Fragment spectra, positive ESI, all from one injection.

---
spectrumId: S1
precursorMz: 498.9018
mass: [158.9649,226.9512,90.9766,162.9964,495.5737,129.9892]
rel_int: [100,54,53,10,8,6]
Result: Reads as salt cluster ion (C7H3O10F6Na6+). (p = 0.96). Observed at 706 s.

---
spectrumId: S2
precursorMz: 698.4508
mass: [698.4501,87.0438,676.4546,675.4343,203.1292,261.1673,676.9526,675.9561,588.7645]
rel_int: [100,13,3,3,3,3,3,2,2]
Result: Likely siloxane background ion. A better scan would help confirm this. (p = 0.91). Observed at 579 s.

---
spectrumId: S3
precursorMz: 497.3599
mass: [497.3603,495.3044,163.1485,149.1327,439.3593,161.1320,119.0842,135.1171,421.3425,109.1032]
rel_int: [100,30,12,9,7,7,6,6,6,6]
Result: Tentative composition C30H50NaO4+. (p = 0.63). Observed at 396 s.
Peak formulas, by exact mass: m/z 135.1171 C10H15+; m/z 149.1327 C11H17+; m/z 161.1320 C12H17+; m/z 163.1485 C12H19+; m/z 421.3425 C28H46NaO+; m/z 439.3593 C30H47O2+; m/z 497.3603 C30H50NaO4+ (precursor)

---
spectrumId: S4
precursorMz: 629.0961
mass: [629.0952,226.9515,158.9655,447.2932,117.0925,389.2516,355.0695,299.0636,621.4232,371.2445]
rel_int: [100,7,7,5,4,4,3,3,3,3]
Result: Likely inorganic or metal-containing ion. A better scan would help confirm this. (p = 0.78). Observed at 655 s.

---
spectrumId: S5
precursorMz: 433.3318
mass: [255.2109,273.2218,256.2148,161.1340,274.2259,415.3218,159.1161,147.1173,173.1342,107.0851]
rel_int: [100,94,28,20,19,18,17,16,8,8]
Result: Tentatively Barbourgenin, CC1C2C(CC3C4CCC5CC(O)CCC5(C)C4CCC32C)OC12CCC(CO)CO2 or a related isomer (C27H44O4, [M+H]+). (p = 0.50). Observed at 438 s.
Peak formulas, by exact mass: m/z 107.0851 C8H11+; m/z 147.1173 C11H15+; m/z 159.1161 C12H15+; m/z 255.2109 C19H27+; m/z 273.2218 C19H29O+; m/z 415.3218 C27H43O3+

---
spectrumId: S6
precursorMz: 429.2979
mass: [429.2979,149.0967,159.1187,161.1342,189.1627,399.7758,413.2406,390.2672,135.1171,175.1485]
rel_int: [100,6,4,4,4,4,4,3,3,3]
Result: Tentative composition C25H42NaO4+. A better scan would help confirm this. (p = 0.69). Observed at 432 s.
Peak formulas, by exact mass: m/z 135.1171 C10H15+; m/z 149.0967 C10H13O+; m/z 175.1485 C13H19+
Structure candidates for C25H42O4 [M+Na]+, most likely first: Homochenodeoxycholic acid, CC(CCCC(=O)O)C1CCC2C3C(O)CC4CC(O)CCC4(C)C3CCC12C 4%; Methyl Deoxycholate, COC(=O)CCC(C)C1CCC2C3CCC4CC(O)CCC4(C)C3CC(O)C12C 4%; COC(=O)CCC(C)C1CCC2C3C(O)CC4CC(O)CCC4(C)C3CCC12C 3%; COC(=O)CCC(C)C1CCC2C3CC(O)C4CC(O)CCC4(C)C3CCC12C 3%; something else 86%

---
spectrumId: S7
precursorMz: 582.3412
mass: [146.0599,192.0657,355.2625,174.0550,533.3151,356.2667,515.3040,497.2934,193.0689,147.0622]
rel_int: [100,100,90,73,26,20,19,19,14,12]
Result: C34H48NO7+; most likely C34H47NO7 as [M+H]+. No structure assigned. A better scan would help confirm this. (p = 0.81). Observed at 384 s.
Peak formulas, by exact mass: m/z 146.0599 C9H8NO+; m/z 174.0550 C10H8NO2+; m/z 192.0657 C10H10NO3+; m/z 355.2625 C24H35O2+; m/z 497.2934 C33H39NO3+•; m/z 533.3151 C33H43NO5+•
Structure candidates for C34H47NO7 [M+H]+, most likely first: CC(CCC(=O)O)C1CCC2C3C(O)CC4CC(OC(=O)CC5C(=O)Nc6ccccc65)CCC4(C)C3CC(O)C12C (in silico) 18%; something else 82%

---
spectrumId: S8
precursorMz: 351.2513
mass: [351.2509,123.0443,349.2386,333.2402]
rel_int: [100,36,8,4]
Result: A weak lead: FA 18:1;O2 methyl ester, C19H36O4, [M+Na]+. Another ion of the same compound would help confirm this. (p = 0.54). Observed at 403 s.
Peak formulas, by exact mass: m/z 123.0443 C7H7O2+; m/z 333.2402 C19H34NaO3+; m/z 351.2509 C19H36NaO4+ (precursor)

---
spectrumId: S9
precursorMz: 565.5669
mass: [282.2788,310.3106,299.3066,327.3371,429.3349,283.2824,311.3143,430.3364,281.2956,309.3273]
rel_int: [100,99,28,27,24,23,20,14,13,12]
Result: [M+H]+ of C36H72N2O2; probably N-[2-(hexadecanoylamino)ethyl]octadecanamide, CCCCCCCCCCCCCCCCCC(=O)NCCNC(=O)CCCCCCCCCCCCCCC or a near isomer. (p = 0.72). Observed at 612 s.
Peak formulas, by exact mass: m/z 281.2956 C18H37N2+; m/z 282.2788 C18H36NO+; m/z 299.3066 C18H39N2O+; m/z 309.3273 C20H41N2+; m/z 310.3106 C20H40NO+; m/z 327.3371 C20H43N2O+
Structure candidates for C36H72N2O2 [M+H]+, most likely first: N-[2-(hexadecanoylamino)ethyl]octadecanamide, CCCCCCCCCCCCCCCCCC(=O)NCCNC(=O)CCCCCCCCCCCCCCC 72%; something else 28%

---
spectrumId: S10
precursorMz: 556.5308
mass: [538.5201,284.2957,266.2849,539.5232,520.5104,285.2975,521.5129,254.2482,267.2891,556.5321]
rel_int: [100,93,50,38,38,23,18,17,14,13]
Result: Likely the lipid Cer 34:0;O3 (C34H69NO4, [M+H]+). (p = 0.86). Observed at 635 s.
Peak formulas, by exact mass: m/z 254.2482 C16H32NO+; m/z 266.2849 C18H36N+; m/z 284.2957 C18H38NO+; m/z 520.5104 C34H66NO2+; m/z 538.5201 C34H68NO3+; m/z 556.5321 C34H70NO4+ (precursor)

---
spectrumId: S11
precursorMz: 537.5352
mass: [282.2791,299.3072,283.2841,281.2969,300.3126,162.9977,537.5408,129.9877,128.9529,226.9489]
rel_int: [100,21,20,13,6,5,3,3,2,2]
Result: Tentatively N-[2-(hexadecanoylamino)ethyl]hexadecanamide, CCCCCCCCCCCCCCCC(=O)NCCNC(=O)CCCCCCCCCCCCCCC or a related isomer (C34H68N2O2, [M+H]+). (p = 0.68). Observed at 701 s.
Peak formulas, by exact mass: m/z 281.2969 C18H37N2+; m/z 282.2791 C18H36NO+; m/z 299.3072 C18H39N2O+; m/z 537.5408 C34H69N2O2+ (precursor)
Structure candidates for C34H68N2O2 [M+H]+, most likely first: N-[2-(hexadecanoylamino)ethyl]hexadecanamide, CCCCCCCCCCCCCCCC(=O)NCCNC(=O)CCCCCCCCCCCCCCC 68%; something else 32%

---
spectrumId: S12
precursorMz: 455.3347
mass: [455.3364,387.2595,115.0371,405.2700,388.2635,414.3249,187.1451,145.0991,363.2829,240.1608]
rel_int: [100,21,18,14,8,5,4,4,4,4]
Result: Composition C24H48NaO6+; not identified further. A better scan would help confirm this. Observed at 451 s.

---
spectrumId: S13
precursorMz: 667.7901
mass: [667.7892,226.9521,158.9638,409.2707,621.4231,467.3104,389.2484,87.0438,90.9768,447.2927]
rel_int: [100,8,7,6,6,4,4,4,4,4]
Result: Likely inorganic or metal-containing ion. A better scan would help confirm this. (p = 0.74). Observed at 692 s.

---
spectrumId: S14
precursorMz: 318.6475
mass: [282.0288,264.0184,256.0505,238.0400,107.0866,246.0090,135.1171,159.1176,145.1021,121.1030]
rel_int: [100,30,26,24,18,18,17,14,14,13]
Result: Formula: undetermined. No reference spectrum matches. Observed at 365 s.

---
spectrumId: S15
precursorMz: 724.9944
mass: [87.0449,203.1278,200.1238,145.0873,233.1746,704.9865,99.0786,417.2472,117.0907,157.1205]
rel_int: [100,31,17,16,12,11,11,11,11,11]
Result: Precursor loses HF to 704.9865. Fragments with one fitting formula: 87.0449 C4H7O2+. Formula: undetermined. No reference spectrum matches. Observed at 588 s.

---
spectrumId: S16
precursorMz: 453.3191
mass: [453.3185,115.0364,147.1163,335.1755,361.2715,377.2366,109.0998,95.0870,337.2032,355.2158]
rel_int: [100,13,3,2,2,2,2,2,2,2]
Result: C24H46NaO6+; most likely C24H46O6 as [M+Na]+. No structure assigned. (p = 0.75). Observed at 423 s.
Peak formulas, by exact mass: m/z 115.0364 C3H8NaO3+; m/z 147.1163 C11H15+; m/z 361.2715 C21H38NaO3+; m/z 453.3185 C24H46NaO6+ (precursor)

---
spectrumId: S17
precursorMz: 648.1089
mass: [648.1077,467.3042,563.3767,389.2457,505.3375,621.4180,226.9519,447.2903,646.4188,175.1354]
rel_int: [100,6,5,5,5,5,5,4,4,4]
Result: Likely inorganic or metal-containing ion. A better scan would help confirm this. (p = 0.78). Observed at 674 s.

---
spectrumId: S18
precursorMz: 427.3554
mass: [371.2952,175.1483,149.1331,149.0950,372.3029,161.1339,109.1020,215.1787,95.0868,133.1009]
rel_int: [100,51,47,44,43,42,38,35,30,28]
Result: Tentative composition C29H47O2+. (p = 0.54). Observed at 430 s.
Peak formulas, by exact mass: m/z 109.1020 C8H13+; m/z 133.1009 C10H13+; m/z 149.1331 C11H17+; m/z 175.1483 C13H19+; m/z 215.1787 C16H23+; m/z 371.2952 C25H39O2+; m/z 372.3029 C25H40O2+•

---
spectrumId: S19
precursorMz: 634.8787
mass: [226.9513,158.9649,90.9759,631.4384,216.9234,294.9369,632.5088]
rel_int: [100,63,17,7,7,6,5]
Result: Likely inorganic or metal-containing ion. (p = 0.80). Observed at 680 s.

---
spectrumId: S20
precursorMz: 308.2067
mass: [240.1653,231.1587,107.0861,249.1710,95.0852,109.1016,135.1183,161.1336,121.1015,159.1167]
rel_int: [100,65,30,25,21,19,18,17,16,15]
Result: Fragments with one fitting formula: 161.1336 C12H17+, 109.1016 C8H13+, 107.0861 C8H11+, 95.0852 C7H11+. Formula: undetermined. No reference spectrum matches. Observed at 450 s.

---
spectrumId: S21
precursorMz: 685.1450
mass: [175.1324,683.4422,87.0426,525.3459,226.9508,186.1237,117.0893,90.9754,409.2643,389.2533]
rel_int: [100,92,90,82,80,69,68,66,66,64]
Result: Likely inorganic or metal-containing ion. A better scan would help confirm this. (p = 0.74). Observed at 706 s.

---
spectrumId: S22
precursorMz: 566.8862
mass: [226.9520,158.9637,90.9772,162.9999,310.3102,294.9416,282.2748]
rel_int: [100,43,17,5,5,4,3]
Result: Likely inorganic or metal-containing ion. (p = 0.80). Observed at 698 s.

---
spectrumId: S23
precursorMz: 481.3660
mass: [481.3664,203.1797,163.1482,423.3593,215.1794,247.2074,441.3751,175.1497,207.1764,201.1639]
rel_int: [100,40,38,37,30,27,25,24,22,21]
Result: C30H50NaO3+; most likely C30H50O3 as [M+Na]+. No structure assigned. (p = 0.85). Observed at 451 s.
Peak formulas, by exact mass: m/z 163.1482 C12H19+; m/z 201.1639 C15H21+; m/z 203.1797 C15H23+; m/z 215.1794 C16H23+; m/z 247.2074 C17H27O+; m/z 423.3593 C28H48NaO+; m/z 441.3751 C30H49O2+; m/z 481.3664 C30H50NaO3+ (precursor)

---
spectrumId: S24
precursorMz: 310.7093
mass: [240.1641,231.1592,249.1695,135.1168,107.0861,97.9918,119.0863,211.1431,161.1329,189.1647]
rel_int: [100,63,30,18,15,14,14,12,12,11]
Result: Fragments with one fitting formula: 107.0861 C8H11+. Formula: undetermined. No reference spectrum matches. Observed at 448 s.

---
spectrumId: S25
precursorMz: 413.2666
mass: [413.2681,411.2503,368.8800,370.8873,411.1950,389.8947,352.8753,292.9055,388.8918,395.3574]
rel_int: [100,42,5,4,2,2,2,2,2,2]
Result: Composition C24H38NaO4+; not identified further. A better scan would help confirm this. Observed at 361 s.

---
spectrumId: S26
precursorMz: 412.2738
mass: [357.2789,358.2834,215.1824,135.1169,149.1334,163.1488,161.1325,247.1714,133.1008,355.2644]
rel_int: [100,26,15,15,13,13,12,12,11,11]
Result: Fragments with one fitting formula: 163.1488 C12H19+, 161.1325 C12H17+, 149.1334 C11H17+, 135.1169 C10H15+, 133.1008 C10H13+. Formula: undetermined. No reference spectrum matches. Observed at 377 s.

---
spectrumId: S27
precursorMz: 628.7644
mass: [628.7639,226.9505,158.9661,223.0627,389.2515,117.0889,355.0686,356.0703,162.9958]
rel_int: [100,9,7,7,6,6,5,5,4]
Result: Likely inorganic or metal-containing ion. A better scan would help confirm this. (p = 0.72). Observed at 653 s.

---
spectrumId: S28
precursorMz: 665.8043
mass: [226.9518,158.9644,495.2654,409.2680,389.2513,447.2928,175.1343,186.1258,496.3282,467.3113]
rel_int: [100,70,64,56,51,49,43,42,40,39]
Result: Likely inorganic or metal-containing ion. A better scan would help confirm this. (p = 0.75). Observed at 696 s.

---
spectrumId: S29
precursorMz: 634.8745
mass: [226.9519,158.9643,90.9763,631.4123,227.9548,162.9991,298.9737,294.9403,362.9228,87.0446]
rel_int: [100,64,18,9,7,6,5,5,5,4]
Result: Likely inorganic or metal-containing ion. (p = 0.80). Observed at 712 s.

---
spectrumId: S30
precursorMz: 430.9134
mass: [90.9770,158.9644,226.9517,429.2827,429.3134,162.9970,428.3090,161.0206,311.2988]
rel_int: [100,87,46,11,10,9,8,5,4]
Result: Likely inorganic or metal-containing ion. (p = 0.80). Observed at 707 s.

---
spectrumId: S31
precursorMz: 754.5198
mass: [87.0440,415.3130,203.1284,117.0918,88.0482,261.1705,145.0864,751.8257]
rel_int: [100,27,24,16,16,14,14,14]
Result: Fragments with one fitting formula: 145.0864 C7H13O3+, 117.0918 C6H13O2+, 87.0440 C4H7O2+. Formula: undetermined. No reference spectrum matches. Observed at 598 s.

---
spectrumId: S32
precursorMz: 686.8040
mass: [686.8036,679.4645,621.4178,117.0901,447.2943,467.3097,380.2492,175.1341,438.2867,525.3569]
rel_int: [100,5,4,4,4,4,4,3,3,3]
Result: Likely inorganic or metal-containing ion. A better scan would help confirm this. (p = 0.69). Observed at 715 s.

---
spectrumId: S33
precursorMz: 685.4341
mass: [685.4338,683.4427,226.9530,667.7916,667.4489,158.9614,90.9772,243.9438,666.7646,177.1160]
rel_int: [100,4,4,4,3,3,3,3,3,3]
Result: Tentative composition C42H63NaO4P+. Another ion of the same compound would help confirm this. Observed at 693 s.

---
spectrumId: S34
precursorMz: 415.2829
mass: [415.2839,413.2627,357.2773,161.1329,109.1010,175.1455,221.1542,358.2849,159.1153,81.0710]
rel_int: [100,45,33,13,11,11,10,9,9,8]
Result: Composition C24H40NaO4+; not identified further. Class: Steroids and steroid derivatives. (p = 1.00). Observed at 380 s.
Peak formulas, by exact mass: m/z 109.1010 C8H13+; m/z 161.1329 C12H17+; m/z 221.1542 C14H21O2+; m/z 415.2839 C24H40NaO4+ (precursor)

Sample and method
Organism or sample type: Mus musculus
Acquired on: maXis
Preparation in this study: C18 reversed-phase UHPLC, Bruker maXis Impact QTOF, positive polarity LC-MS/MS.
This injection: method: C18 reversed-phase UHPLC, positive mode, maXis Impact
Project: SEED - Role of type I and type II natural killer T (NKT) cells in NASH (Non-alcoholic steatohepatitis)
